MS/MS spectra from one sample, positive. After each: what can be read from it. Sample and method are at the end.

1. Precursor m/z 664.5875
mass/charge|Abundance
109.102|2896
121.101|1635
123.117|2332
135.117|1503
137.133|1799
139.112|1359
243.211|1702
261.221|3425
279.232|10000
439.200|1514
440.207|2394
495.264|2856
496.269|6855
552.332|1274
By mass alone: 139.112 C9H15O+, 137.133 C10H17+, 135.117 C10H15+, 123.117 C9H15+, 109.102 C8H13+. Elutes at 8.9 min.

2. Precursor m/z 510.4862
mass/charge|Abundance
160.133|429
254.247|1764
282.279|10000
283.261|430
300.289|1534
No annotation. Elutes at 8.9 min.

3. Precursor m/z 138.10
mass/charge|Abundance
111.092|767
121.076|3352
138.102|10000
Unassigned. Elutes at 8.9 min.

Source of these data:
The study covers: Homo sapiens, Felis catus
Mass spectrometer: qExactive
Method: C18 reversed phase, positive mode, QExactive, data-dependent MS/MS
Extract: 70% methanol swab extract
Project: Fermentation Festival Samples GNPS
Accession: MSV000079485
